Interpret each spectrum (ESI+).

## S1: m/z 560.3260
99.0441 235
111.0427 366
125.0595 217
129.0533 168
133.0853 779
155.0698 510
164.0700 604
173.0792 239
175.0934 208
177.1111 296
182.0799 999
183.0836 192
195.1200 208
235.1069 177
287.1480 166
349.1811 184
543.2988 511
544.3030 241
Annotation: Best ion formula, uncertain: C24H50NO13+. Estimated probability 0.81. Observed at 3.7 min.
Peaks: 543.2988 C24H47O13+ (NH3 lost) | 287.1480 C14H23O6+ | 182.0799 C9H12NO3+ | 177.1111 C8H17O4+ | 164.0700 C9H10NO2+ | 155.0698 C8H11O3+ | 133.0853 C6H13O3+ | 125.0595 C7H9O2+ | 99.0441 C5H7O2+

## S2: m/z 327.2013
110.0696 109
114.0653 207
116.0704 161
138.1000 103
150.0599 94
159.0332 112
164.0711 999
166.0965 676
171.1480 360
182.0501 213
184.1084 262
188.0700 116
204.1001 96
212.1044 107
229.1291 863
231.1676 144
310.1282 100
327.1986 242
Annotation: Low-mass fragments fit 166.0965 C8H12N3O+, 116.0704 C5H10NO2+. Formula: undetermined. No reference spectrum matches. Observed at 3.2 min.

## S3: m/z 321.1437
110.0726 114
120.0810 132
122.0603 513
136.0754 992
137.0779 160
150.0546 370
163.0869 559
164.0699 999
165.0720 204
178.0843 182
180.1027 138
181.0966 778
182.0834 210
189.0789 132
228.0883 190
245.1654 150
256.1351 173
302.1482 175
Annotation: Best ion formula, uncertain: C16H21N2O5+. This spectrum alone may not be enough to confirm it. Estimated probability 0.60. Observed at 3.5 min.
Peaks: 228.0883 C13H12N2O2+• | 189.0789 C11H11NO2+• | 182.0834 C12H10N2+• | 181.0966 C9H13N2O2+ (C7H8O3 lost) | 164.0699 C9H10NO2+ (C7H11NO3 lost) | 163.0869 C9H11N2O+ (C7H10O4 lost) | 150.0546 C8H8NO2+ (C8H13NO3 lost) | 136.0754 C8H10NO+ (C8H11NO4 lost) | 122.0603 C7H8NO+ (C9H13NO4 lost) | 120.0810 C8H10N+

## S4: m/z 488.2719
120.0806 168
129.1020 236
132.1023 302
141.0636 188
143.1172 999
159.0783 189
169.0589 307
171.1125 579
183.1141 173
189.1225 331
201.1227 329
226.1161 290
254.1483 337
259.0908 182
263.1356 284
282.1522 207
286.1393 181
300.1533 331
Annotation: Ion C21H38N5O8+, likely [M+H]+ of C21H37N5O8; structure open. This scan alone may not settle the call. Estimated probability 0.85. Observed at 2.9 min.
Peaks: 286.1393 C12H20N3O5+ | 259.0908 C8H13N5O5+• | 201.1227 C9H17N2O3+ | 189.1225 C8H17N2O3+ | 171.1125 C8H15N2O2+ | 169.0589 C5H7N5O2+• | 159.0783 C9H9N3+• | 143.1172 C7H15N2O+ | 132.1023 C6H14NO2+ | 129.1020 C6H13N2O+ | 120.0806 C8H10N+

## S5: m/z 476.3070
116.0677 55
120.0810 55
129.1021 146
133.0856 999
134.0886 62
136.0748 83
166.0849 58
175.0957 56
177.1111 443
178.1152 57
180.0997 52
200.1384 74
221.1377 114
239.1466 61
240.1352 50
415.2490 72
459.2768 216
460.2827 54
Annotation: [M+NH4]+ of C20H42O11, probably decaethylene glycol, OCCOCCOCCOCCOCCOCCOCCOCCOCCOCCO. Likely class: Organooxygen compounds. Estimated probability 0.81. Observed at 3.6 min.
Ranked candidates for C20H42O11 [M+NH4]+: decaethylene glycol, OCCOCCOCCOCCOCCOCCOCCOCCOCCOCCO 81% | not listed 19%
Peaks: 221.1377 C10H21O5+ (piece *CCOCCOCCOCCOCCO) | 177.1111 C8H17O4+ (piece *CCOCCOCCOCCO) | 175.0957 C8H15O4+ | 166.0849 C9H12NO2+ | 133.0856 C6H13O3+ (piece *CCOCCOCCO)

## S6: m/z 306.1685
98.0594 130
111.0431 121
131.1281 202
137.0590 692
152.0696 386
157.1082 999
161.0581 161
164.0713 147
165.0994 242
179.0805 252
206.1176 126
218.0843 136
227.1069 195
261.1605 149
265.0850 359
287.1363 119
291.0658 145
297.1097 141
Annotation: Low-mass fragments fit 157.1082 C6H13N4O+. Formula: undetermined. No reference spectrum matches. Observed at 3.1 min.

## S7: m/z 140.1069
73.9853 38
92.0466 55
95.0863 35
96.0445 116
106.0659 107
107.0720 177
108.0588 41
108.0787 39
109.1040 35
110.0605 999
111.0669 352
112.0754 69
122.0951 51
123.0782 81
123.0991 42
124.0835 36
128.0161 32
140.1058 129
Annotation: Ion C8H14NO+, likely [M+H]+ of C8H13NO; structure open. This spectrum alone may not be enough to confirm it. Estimated probability 0.70. Observed at 3.7 min.
Peaks: 140.1058 C8H14NO+ precursor | 112.0754 C6H10NO+ (C2H4 lost) | 110.0605 C6H8NO+ (C2H6 lost) | 107.0720 C7H9N+• | 96.0445 C5H6NO+ (C3H8 lost)

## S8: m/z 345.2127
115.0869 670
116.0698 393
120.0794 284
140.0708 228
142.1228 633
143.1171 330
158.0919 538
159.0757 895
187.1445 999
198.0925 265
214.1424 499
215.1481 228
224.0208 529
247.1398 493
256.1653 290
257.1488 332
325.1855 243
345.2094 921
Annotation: Low-mass fragments fit 159.0757 C6H11N2O3+, 158.0919 C6H12N3O2+, 142.1228 C8H16NO+, 140.0708 C7H10NO2+, 116.0698 C5H10NO2+, 115.0869 C5H11N2O+. Formula: undetermined. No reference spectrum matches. Observed at 3.2 min.

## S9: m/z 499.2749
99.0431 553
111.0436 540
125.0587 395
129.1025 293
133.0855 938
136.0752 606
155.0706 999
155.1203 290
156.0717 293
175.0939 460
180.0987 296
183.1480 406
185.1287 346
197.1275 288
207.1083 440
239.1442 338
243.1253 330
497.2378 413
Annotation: Low-mass fragments fit 136.0752 C8H10NO+, 133.0855 C6H13O3+, 129.1025 C6H13N2O+, 111.0436 C6H7O2+. Formula: undetermined. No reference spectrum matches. Observed at 3.6 min.

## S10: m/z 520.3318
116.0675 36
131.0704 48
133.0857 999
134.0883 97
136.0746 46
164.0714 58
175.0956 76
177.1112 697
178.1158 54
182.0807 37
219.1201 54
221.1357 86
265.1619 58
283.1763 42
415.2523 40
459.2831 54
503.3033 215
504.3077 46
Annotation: [M+NH4]+ of C22H46O12, probably undecaethylene glycol, OCCOCCOCCOCCOCCOCCOCCOCCOCCOCCOCCO. Likely class: Organooxygen compounds. Estimated probability 0.81. Observed at 3.8 min.
Ranked candidates for C22H46O12 [M+NH4]+: undecaethylene glycol, OCCOCCOCCOCCOCCOCCOCCOCCOCCOCCOCCO 81% | not listed 19%
Peaks: 503.3033 C22H47O12+ (NH3 lost) | 177.1112 C8H17O4+ (piece *CCOCCOCCOCCO) | 175.0956 C8H15O4+ | 133.0857 C6H13O3+ (piece *CCOCCOCCO) | 131.0704 C6H11O3+

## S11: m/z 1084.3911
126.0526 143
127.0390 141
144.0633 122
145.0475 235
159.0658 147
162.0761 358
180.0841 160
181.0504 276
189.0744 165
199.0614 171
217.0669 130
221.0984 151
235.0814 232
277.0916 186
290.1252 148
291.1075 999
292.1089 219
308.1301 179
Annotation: Low-mass fragments fit 162.0761 C6H12NO4+, 159.0658 C8H7N4+, 127.0390 C6H7O3+. Formula: undetermined. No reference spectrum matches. Observed at 3.0 min.

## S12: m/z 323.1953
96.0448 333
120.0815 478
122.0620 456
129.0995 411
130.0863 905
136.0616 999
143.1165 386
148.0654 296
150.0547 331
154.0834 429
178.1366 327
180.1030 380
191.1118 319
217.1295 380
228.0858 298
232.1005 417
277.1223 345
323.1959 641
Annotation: Low-mass fragments fit 136.0616 C5H6N5+, 130.0863 C6H12NO2+. Formula: undetermined. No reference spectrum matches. Observed at 3.3 min.

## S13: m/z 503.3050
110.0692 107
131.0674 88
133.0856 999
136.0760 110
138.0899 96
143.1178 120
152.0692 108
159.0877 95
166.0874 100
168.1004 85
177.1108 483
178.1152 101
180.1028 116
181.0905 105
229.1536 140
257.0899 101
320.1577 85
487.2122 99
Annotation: [M+H]+ of C22H46O12, probably undecaethylene glycol, OCCOCCOCCOCCOCCOCCOCCOCCOCCOCCOCCO. This scan alone may not settle the call. Estimated probability 0.76. Observed at 3.8 min.
Ranked candidates for C22H46O12 [M+H]+: undecaethylene glycol, OCCOCCOCCOCCOCCOCCOCCOCCOCCOCCOCCO 76% | not listed 24%
Peaks: 177.1108 C8H17O4+ (piece *CCOCCOCCOCCO) | 133.0856 C6H13O3+ (piece *CCOCCOCCO)

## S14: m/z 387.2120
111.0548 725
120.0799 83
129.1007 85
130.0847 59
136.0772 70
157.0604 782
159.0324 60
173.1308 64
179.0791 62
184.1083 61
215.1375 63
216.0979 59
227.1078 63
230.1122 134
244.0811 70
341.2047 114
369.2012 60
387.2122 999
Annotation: Low-mass fragments fit 157.0604 C6H9N2O3+, 111.0548 C5H7N2O+. Formula: undetermined. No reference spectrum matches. Observed at 3.0 min.

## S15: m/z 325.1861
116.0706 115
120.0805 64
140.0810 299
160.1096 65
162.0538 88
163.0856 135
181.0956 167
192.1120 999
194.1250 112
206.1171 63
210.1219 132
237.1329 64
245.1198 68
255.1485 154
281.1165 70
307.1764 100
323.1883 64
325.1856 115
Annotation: Low-mass fragments fit 140.0810 C6H10N3O+, 120.0805 C8H10N+, 116.0706 C5H10NO2+. Formula candidates: C15H25N4O4+ 0.48. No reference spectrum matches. Observed at 3.0 min.

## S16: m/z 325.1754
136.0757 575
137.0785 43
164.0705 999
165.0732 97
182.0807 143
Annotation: Best ion formula, uncertain: C16H25N2O5+. This spectrum alone may not be enough to confirm it. Estimated probability 0.72. Observed at 3.7 min.
Peaks: 182.0807 C9H12NO3+ (C7H13NO2 lost) | 164.0705 C9H10NO2+ (C7H15NO3 lost) | 136.0757 C8H10NO+ (C8H15NO4 lost)

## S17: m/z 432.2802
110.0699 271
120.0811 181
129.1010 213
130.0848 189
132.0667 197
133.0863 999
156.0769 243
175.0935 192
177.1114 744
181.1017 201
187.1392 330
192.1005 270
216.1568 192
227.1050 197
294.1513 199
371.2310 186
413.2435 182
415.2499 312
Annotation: Composition C18H42NO10+; not identified further. This scan alone may not settle the call. Observed at 3.4 min.

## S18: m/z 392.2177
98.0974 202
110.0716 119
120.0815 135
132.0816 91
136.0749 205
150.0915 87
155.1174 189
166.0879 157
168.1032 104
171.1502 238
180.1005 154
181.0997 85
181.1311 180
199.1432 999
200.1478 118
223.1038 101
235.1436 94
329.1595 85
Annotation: Ion C20H30N3O5+, likely [M+H]+ of C20H29N3O5; structure open. Estimated probability 0.80. Observed at 3.6 min.
Peaks: 235.1436 C13H19N2O2+ (C7H11NO3 lost) | 199.1432 C10H19N2O2+ (C10H11NO3 lost) | 180.1005 C10H14NO2+ | 155.1174 C8H15N2O+ | 150.0915 C9H12NO+ | 136.0749 C8H10NO+ | 110.0716 C5H8N3+

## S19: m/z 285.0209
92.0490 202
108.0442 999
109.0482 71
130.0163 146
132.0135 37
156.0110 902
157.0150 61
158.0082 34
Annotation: [M+H]+ of C10H9ClN4O2S, probably Sulfachloropyridazine, Nc1ccc(S(=O)(=O)Nc2ccc(Cl)nn2)cc1. Likely class: Benzene and substituted derivatives. Estimated probability 0.89. Observed at 3.5 min.
Ranked candidates for C10H9ClN4O2S [M+H]+: Sulfachloropyridazine, Nc1ccc(S(=O)(=O)Nc2ccc(Cl)nn2)cc1 89% | Sulfaclozine, Nc1ccc(S(=O)(=O)Nc2cncc(Cl)n2)cc1 4% | not listed 7%
Peaks: 156.0110 C6H6NO2S+ (piece *S(=O)(=O)c1ccc(N)cc1) | 130.0163 C4H5ClN3+ (piece *Nc1ccc(Cl)nn1) | 108.0442 C6H6NO+ (C4H4ClN3OS lost) | 92.0490 C6H6N+ (piece *c1ccc(N)cc1)

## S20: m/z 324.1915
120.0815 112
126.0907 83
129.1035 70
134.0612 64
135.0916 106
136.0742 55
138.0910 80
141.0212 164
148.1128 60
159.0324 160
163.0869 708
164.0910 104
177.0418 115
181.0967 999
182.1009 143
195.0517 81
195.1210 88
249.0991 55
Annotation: Low-mass fragments fit 138.0910 C8H12NO+, 135.0916 C8H11N2+, 126.0907 C7H12NO+. Formula: undetermined. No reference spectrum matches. Observed at 3.1 min.

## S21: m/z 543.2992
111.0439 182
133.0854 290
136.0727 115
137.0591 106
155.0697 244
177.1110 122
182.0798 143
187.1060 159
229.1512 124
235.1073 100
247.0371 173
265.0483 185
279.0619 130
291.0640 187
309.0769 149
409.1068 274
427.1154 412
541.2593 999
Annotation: Best ion formula, uncertain: C24H47O13+. This scan alone may not settle the call. Much of the strong signal is not assigned to this ion. Observed at 3.8 min.

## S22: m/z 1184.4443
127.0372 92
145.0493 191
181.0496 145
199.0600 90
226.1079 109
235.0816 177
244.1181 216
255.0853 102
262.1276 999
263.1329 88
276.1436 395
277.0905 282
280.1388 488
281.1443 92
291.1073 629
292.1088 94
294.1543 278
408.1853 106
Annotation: Low-mass fragments fit 145.0493 C6H9O4+. Formula: undetermined. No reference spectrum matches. Observed at 3.5 min.

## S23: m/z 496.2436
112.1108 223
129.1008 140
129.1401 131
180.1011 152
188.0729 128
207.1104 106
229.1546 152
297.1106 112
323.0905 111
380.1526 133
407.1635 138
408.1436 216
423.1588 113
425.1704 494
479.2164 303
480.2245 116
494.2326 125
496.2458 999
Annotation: Best ion formula, uncertain: C27H34N3O6+. Estimated probability 0.55. Observed at 3.4 min.
Ranked candidates for C27H33N3O6 [M+H]+: COc1cc2cc(OC)c1C=CC(=O)NCCCCNCCCNC(=O)C=Cc1ccc(O)c(c1)O2 15% | COc1ccc2cc1Oc1cc(cc(OC)c1O)C=CC(=O)NCCCCNCCCNC(=O)C=C2 5% | not listed 80%
Peaks: 496.2458 C27H34N3O6+ precursor | 480.2245 C27H32N2O6+• | 479.2164 C27H31N2O6+ (NH3 lost) | 425.1704 C23H25N2O6+ (C4H9N lost) | 408.1436 C23H22NO6+ (C4H12N2 lost) | 323.0905 C19H15O5+ (C8H19N3O lost) | 297.1106 C18H17O4+ (C9H17N3O2 lost) | 229.1546 C11H21N2O3+ | 180.1011 C10H14NO2+

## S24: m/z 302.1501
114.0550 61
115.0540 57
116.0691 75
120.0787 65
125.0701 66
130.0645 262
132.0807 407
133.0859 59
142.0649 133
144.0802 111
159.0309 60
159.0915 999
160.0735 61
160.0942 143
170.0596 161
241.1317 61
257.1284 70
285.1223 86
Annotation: Likely trp-pro, NC(Cc1c[nH]c2ccccc12)C(=O)N1CCCC1C(=O)O or a close isomer (C16H19N3O3, [M+H]+). Likely class: Carboxylic acids and derivatives. Estimated probability 0.80. Observed at 3.2 min.
Ranked candidates for C16H19N3O3 [M+H]+: trp-pro, NC(Cc1c[nH]c2ccccc12)C(=O)N1CCCC1C(=O)O 80% | not listed 20%
Peaks: 285.1223 C16H17N2O3+ (NH3 lost) | 257.1284 C15H17N2O2+ (CH3NO lost) | 170.0596 C11H8NO+ (C5H12N2O2 lost) | 159.0915 C10H11N2+ (C6H9NO3 lost) | 144.0802 C10H10N+ (C6H10N2O3 lost) | 142.0649 C10H8N+ (C6H12N2O3 lost) | 132.0807 C9H10N+ (C7H10N2O3 lost) | 130.0645 C9H8N+ (C7H12N2O3 lost) | 125.0701 C6H9N2O+ (C10H11NO2 lost) | 115.0540 C9H7+ (C7H13N3O3 lost) | 114.0550 C5H8NO2+ (C11H12N2O lost)

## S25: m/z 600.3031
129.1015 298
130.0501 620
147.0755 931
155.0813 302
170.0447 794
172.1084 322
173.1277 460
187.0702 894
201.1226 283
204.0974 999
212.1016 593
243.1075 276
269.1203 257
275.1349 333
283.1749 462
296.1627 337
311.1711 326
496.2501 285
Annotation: Low-mass fragments fit 173.1277 C8H17N2O2+, 170.0447 C7H8NO4+, 155.0813 C7H11N2O2+, 130.0501 C5H8NO3+, 129.1015 C6H13N2O+. Formula: undetermined. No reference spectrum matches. Observed at 3.1 min.

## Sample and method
Listed for the study as a whole: Homo sapiens, Rattus norvegicus
Acquired on: maXis
Preparation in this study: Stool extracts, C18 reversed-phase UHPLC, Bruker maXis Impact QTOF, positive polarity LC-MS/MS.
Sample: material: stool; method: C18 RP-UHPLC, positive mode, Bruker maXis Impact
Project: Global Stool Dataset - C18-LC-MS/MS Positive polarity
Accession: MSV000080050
